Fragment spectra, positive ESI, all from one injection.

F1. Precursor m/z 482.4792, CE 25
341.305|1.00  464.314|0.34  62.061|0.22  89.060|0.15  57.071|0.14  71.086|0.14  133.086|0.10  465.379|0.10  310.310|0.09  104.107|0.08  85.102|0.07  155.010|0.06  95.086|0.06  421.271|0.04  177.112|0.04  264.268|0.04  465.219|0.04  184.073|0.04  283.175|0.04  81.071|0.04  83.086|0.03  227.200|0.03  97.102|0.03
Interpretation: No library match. No confident formula. Small ions: 104.107 C5H14NO+, 95.086 C7H11+, 89.060 C4H9O2+, 85.102 C6H13+, 71.086 C5H11+, 62.061 C2H8NO+, 57.071 C4H9+.

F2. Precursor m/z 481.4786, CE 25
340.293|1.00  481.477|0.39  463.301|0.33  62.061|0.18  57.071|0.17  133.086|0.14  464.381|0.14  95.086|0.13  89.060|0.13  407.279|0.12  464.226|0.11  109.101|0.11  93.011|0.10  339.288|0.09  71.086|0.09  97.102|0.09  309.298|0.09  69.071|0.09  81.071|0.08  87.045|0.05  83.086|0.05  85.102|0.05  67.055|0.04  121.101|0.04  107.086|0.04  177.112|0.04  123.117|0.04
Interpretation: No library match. No confident formula. Small ions: 109.101 C8H13+, 97.102 C7H13+, 95.086 C7H11+, 89.060 C4H9O2+, 87.045 C4H7O2+, 83.086 C6H11+, 81.071 C6H9+, 71.086 C5H11+, 69.071 C5H9+, 62.061 C2H8NO+, 57.071 C4H9+.

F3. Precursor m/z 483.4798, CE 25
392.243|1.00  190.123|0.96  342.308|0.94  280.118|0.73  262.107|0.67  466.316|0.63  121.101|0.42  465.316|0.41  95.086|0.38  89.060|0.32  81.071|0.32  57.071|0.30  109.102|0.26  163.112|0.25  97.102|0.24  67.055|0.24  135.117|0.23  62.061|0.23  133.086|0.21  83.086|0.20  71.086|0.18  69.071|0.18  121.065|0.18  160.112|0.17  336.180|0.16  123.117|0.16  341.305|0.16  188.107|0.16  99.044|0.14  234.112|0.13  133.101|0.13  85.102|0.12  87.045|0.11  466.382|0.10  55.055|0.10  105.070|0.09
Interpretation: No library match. No confident formula. Small ions: 109.102 C8H13+, 105.070 C8H9+, 99.044 C5H7O2+, 97.102 C7H13+, 95.086 C7H11+, 89.060 C4H9O2+, 87.045 C4H7O2+, 85.102 C6H13+, 83.086 C6H11+, 81.071 C6H9+, 71.086 C5H11+, 69.071 C5H9+, 67.055 C5H7+, 62.061 C2H8NO+.

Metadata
Source: Mus musculus
Mass spectrometer: Thermo Q Exactive Plus Orbitrap
This injection: treatment: 500 nm polystyrene microplastic; dose: 100 mg/kg body weight weekly; time: 12 weeks; material: liver; sample source: Liver; condition: 500 nm
Study: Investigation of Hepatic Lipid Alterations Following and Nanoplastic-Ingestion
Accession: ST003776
